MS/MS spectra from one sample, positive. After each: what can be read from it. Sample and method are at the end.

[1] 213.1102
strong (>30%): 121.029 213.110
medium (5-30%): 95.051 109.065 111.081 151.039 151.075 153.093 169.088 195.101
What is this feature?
Tentative composition C9H18NaO4+. This spectrum alone may not be enough to confirm it. It comes off at 78 s.

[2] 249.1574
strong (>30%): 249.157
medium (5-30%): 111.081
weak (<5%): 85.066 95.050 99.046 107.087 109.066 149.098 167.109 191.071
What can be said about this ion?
Ion formula C12H22N2NaO2+; adduct and structure open. This scan alone may not settle the call. It comes off at 78 s.

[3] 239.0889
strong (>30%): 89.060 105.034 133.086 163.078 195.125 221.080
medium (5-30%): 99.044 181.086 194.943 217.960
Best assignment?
Precursor loses H2O to 221.080. Small ions: 133.086 C6H13O3+, 99.044 C5H7O2+, 89.060 C4H9O2+. Often a marker: 133.086 (polyethylene glycol unit), 89.060 (polyethylene glycol unit); isomers are possible. It comes off at 79 s.

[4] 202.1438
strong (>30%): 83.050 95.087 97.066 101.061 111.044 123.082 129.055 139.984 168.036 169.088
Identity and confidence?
Ion formula C10H20NO3+; adduct and structure open. This scan alone may not settle the call. It comes off at 80 s.

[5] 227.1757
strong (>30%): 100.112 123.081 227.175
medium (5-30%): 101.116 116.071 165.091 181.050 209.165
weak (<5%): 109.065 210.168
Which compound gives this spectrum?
Likely formula C12H22N2O2 ([M+H]+, ion C12H23N2O2+). It comes off at 80 s.
Structure candidates for C12H22N2O2 [M+H]+, most likely first: 1,8-diazacyclotetradecane-2,7-dione, O=C1CCCCC(=O)NCCCCCCN1 (0.36); none of these (0.64)
Peak formulas, by exact mass: 100.112 C6H14N+; 109.065 C7H9O+; 116.071 C5H10NO2+; 209.165 C12H21N2O+; 227.175 C12H23N2O2+ precursor

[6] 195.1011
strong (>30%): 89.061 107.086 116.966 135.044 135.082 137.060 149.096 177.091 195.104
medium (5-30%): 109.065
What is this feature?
Precursor loses H2O to 177.091, CH2O2 to 149.096. Small ions: 109.065 C7H9O+, 107.086 C8H11+. It comes off at 80 s.

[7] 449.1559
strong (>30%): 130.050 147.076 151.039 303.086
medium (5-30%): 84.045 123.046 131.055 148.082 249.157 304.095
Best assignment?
Likely formula C21H24N2O9 ([M+H]+, ion C21H25N2O9+). It comes off at 81 s.
Structure candidates for C21H24N2O9 [M+H]+, most likely first: NC(=O)CCC(NCc1c(O)cc(O)c2c1OC(c1ccc(O)c(O)c1)C(O)C2)C(=O)O (in silico) (0.15); none of these (0.85)
Peak formulas, by exact mass: 84.045 C4H6NO+; 130.050 C5H8NO3+; 147.076 C5H11N2O3+; 151.039 C8H7O3+; 303.086 C16H15O6+

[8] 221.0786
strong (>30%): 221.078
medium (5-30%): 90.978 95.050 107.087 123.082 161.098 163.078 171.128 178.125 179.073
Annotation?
Tentative composition C10H14NaO4+. This scan alone may not settle the call. It comes off at 81 s.

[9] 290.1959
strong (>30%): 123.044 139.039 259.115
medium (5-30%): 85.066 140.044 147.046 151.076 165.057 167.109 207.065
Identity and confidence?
Tentative composition C14H28NO5+. This spectrum alone may not be enough to confirm it. It comes off at 82 s.
Peak formulas, by exact mass: 123.044 C7H7O2+; 139.039 C7H7O3+; 151.076 C9H11O2+

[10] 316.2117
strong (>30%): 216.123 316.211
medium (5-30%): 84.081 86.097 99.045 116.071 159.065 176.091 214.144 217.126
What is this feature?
[M+H]+ of C16H29NO5; best candidate, uncertain: COC(=O)CCC(=O)OCCN1C(C)(C)CC(O)CC1(C)C. It comes off at 82 s.
Structure candidates for C16H29NO5 [M+H]+, most likely first: COC(=O)CCC(=O)OCCN1C(C)(C)CC(O)CC1(C)C (0.62); C=C(CC(=O)OC)OOCCN1C(C)(C)CC(O)CC1(C)C (0.06); COC(=O)CCC(=O)OCCN1C(C)(C)CCC(O)C1(C)C (0.03); none of these (0.29)
Peak formulas, by exact mass: 84.081 C5H10N+; 86.097 C5H12N+; 99.045 C5H7O2+; 116.071 C5H10NO2+; 159.065 C7H11O4+; 176.091 C7H14NO4+; 214.144 C11H20NO3+; 216.123 C10H18NO4+; 316.211 C16H30NO5+ precursor

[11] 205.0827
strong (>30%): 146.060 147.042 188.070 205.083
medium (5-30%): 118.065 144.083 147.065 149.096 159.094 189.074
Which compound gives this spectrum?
Tentative composition C10H14NaO3+. Much of the strong signal is not assigned to this ion. It comes off at 83 s.

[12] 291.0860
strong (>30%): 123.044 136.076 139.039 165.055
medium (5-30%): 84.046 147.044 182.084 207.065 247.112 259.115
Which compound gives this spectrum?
[M+H]+ of C15H14O6; best candidate, uncertain: epicatechin, Oc1cc(O)c2c(c1)OC(c1ccc(O)c(O)c1)C(O)C2. It comes off at 84 s.
Structure candidates for C15H14O6 [M+H]+, most likely first: epicatechin, Oc1cc(O)c2c(c1)OC(c1ccc(O)c(O)c1)C(O)C2 (0.61); Oc1cc(O)c(CC2OC2c2ccc(O)c(O)c2)c(O)c1 (0.03); 2-(2,3-dihydroxyphenyl)-3,4-dihydro-2H-chromene-3,5,7-triol, Oc1cc(O)c2c(c1)OC(c1cccc(O)c1O)C(O)C2 (0.03); none of these (0.33)
Peak formulas, by exact mass: 123.044 C7H7O2+; 139.039 C7H7O3+; 147.044 C9H7O2+; 165.055 C9H9O3+; 207.065 C11H11O4+

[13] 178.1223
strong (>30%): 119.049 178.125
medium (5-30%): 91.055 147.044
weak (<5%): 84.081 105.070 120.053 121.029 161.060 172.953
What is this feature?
Formula candidates: C11H16NO+ 0.60. Top candidate: [M+H]+ of C11H15NO. If C11H16NO+: main product ions: 119.049 C8H7O+, 105.070 C8H9+, 91.055 C7H7+, 84.081 C5H10N+. Precursor loses C3H9N to 119.049. It comes off at 85 s.

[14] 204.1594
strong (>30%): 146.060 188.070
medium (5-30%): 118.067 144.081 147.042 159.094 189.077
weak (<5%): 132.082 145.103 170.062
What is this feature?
Tentative composition C10H22NO3+. This scan alone may not settle the call. Much of the strong signal is not assigned to this ion. It comes off at 86 s.

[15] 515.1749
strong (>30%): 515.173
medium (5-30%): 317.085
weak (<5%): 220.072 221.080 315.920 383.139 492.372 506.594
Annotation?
Likely formula C21H32O13 ([M+Na]+, ion C21H32NaO13+). It comes off at 86 s.
Peak formulas, by exact mass: 221.080 C12H13O4+; 317.085 C11H18NaO9+; 515.173 C21H32NaO13+ precursor

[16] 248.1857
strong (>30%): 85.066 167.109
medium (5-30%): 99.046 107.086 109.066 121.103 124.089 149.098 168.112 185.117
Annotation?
Ion formula C12H26NO4+; adduct and structure open. This scan alone may not settle the call. Much of the strong signal is not assigned to this ion. It comes off at 88 s.

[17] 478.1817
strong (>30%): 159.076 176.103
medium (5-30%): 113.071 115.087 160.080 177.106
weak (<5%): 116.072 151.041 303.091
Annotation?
Small ions: 159.076 C6H11N2O3+, 115.087 C5H11N2O+, 113.071 C5H9N2O+. It comes off at 89 s.

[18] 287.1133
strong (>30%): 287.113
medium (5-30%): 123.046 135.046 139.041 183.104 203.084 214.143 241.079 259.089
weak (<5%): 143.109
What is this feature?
Not annotated. It comes off at 90 s.

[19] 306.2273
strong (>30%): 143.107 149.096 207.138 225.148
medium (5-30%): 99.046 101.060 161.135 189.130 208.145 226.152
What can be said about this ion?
Formula candidates: C15H32NO5+ 0.49. Small ions: 143.107 C8H15O2+, 101.060 C5H9O2+. It comes off at 91 s.

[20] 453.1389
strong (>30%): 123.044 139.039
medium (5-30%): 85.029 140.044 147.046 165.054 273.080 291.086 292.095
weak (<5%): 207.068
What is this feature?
Tentatively Catechin 7-O-glucopyranoside, OCC1OC(Oc2cc(O)c3c(c2)OC(c2ccc(O)c(O)c2)C(O)C3)C(O)C(O)C1O or a related isomer (C21H24O11, [M+H]+). It comes off at 92 s.
Structure candidates for C21H24O11 [M+H]+, most likely first: Catechin 7-O-glucopyranoside, OCC1OC(Oc2cc(O)c3c(c2)OC(c2ccc(O)c(O)c2)C(O)C3)C(O)C(O)C1O (0.50); Catechin-5-O-glucoside, OCC1OC(Oc2cc(O)cc3c2CC(O)C(c2ccc(O)c(O)c2)O3)C(O)C(O)C1O (0.17); Catechin 4'-O-glucopyranoside, OCC1OC(Oc2ccc(C3Oc4cc(O)cc(O)c4CC3O)cc2O)C(O)C(O)C1O (0.07); Catechin 3'-glucoside, OCC1OC(Oc2cc(C3Oc4cc(O)cc(O)c4CC3O)ccc2O)C(O)C(O)C1O (0.05); none of these (0.21)
Peak formulas, by exact mass: 85.029 C4H5O2+; 123.044 C7H7O2+; 139.039 C7H7O3+; 165.054 C9H9O3+; 291.086 C15H15O6+

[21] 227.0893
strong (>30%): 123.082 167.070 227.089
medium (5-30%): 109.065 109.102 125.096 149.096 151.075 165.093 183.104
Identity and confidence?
Small ions: 149.096 C10H13O+. It comes off at 93 s.

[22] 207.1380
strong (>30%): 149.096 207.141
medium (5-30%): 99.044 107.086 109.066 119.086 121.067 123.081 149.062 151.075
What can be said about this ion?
Formula candidates: C13H19O2+ 0.71. If C13H19O2+: assigned ions: 151.075 C9H11O2+, 149.096 C10H13O+, 119.086 C9H11+, 107.086 C8H11+, 99.044 C5H7O2+. Precursor loses C4H8 to 151.075. It comes off at 93 s.

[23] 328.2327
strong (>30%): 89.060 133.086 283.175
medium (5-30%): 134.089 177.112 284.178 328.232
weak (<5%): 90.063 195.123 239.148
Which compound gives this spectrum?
[M+NH4]+ of C14H30O7; best candidate, uncertain: CCOCCOCCOCCOCCOCCOCCO. It comes off at 94 s.
Structure candidates for C14H30O7 [M+NH4]+, most likely first: CCOCCOCCOCCOCCOCCOCCO (0.62); none of these (0.38)
Peak formulas, by exact mass: 89.060 C4H9O2+; 133.086 C6H13O3+; 177.112 C8H17O4+; 195.123 C8H19O5+; 239.148 C10H23O6+; 283.175 C12H27O7+; 328.232 C14H34NO7+ precursor

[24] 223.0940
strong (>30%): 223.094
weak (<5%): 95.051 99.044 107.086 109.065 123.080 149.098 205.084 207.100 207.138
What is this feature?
Tentative composition C10H16NaO4+. It comes off at 95 s.

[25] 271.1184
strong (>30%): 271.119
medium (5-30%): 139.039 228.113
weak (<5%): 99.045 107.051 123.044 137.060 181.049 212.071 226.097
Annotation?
Precursor loses HNCO to 228.113, CH3NO to 226.097. Small ions: 123.044 C7H7O2+, 99.045 C5H7O2+. It comes off at 98 s.

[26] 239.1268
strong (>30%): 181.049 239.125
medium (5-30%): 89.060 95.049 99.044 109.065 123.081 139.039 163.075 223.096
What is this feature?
Formula candidates: C13H19O4+ 0.73. Top candidate: [M+H]+ of C13H18O4. If C13H19O4+: fragments: 181.049 C9H9O4+, 163.075 C10H11O2+, 139.039 C7H7O3+, 109.065 C7H9O+, 99.044 C5H7O2+, 95.049 C6H7O+, 89.060 C4H9O2+. It comes off at 99 s.

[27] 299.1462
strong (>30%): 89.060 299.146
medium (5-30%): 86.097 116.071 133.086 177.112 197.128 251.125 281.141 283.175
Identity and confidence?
Small ions: 133.086 C6H13O3+, 116.071 C5H10NO2+, 89.060 C4H9O2+, 86.097 C5H12N+. Often a marker: 133.086 (polyethylene glycol unit), 89.060 (polyethylene glycol unit), 86.097 (leucine or isoleucine immonium); isomers are possible. It comes off at 101 s.

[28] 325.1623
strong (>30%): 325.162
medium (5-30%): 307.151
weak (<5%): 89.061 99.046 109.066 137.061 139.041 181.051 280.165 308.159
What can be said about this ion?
Likely formula C15H26O6 ([M+Na]+, ion C15H26NaO6+). It comes off at 102 s.
Peak formulas, by exact mass: 307.151 C15H24NaO5+; 325.162 C15H26NaO6+ precursor

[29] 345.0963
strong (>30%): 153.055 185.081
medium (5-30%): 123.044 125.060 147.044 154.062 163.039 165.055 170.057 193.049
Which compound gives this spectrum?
Likely formula C18H16O7 ([M+H]+, ion C18H17O7+). It comes off at 103 s.
Peak formulas, by exact mass: 123.044 C7H7O2+; 125.060 C7H9O2+; 147.044 C9H7O2+; 153.055 C8H9O3+; 163.039 C9H7O3+; 165.055 C9H9O3+; 193.049 C10H9O4+

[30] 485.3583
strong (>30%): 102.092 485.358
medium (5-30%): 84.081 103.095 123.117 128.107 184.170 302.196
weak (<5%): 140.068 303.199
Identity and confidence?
[M+H]+ of C26H48N2O6, probably CC1(C)CC(OC(=O)CCC(=O)OC2CC(C)(C)N(CCO)C(C)(C)C2)CC(C)(C)N1CCO. It comes off at 103 s.
Structure candidates for C26H48N2O6 [M+H]+, most likely first: CC1(C)CC(OC(=O)CCC(=O)OC2CC(C)(C)N(CCO)C(C)(C)C2)CC(C)(C)N1CCO (0.72); CCON1C(C)(C)CC(OC(=O)CCC(=O)OC2CC(C)(C)N(OCC)C(C)(C)C2)CC1(C)C (0.04); none of these (0.24)
Peak formulas, by exact mass: 84.081 C5H10N+ tetrahydropyridinium (piperidine type); 102.092 C5H12NO+; 123.117 C9H15+; 128.107 C7H14NO+; 184.170 C11H22NO+; 302.196 C15H28NO5+; 485.358 C26H49N2O6+ precursor

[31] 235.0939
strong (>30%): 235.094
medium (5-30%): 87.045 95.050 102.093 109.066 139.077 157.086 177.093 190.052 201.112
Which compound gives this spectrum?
Small ions: 157.086 C8H13O3+, 95.050 C6H7O+, 87.045 C4H7O2+. It comes off at 103 s.

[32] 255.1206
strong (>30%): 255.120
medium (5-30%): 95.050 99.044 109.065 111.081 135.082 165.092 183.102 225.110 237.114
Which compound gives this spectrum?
Tentative composition C11H20NaO5+. This ion alone may not settle the call. It comes off at 104 s.

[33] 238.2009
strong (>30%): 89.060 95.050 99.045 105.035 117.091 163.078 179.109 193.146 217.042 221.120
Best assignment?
Tentative composition C11H28NO4+. This scan alone may not settle the call. Much of the strong signal is not assigned to this ion. It comes off at 104 s.

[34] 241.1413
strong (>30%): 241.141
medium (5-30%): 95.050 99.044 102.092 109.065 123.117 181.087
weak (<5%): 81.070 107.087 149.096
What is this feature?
Tentative composition C11H22NaO4+. This scan alone may not settle the call. It comes off at 105 s.

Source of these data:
Listed for the study as a whole: Homo sapiens, environmental samples
Instrument: Orbitrap (Q-Exactive)
Study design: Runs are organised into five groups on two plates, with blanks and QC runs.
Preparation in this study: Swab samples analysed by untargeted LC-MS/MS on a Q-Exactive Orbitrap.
Material: swab
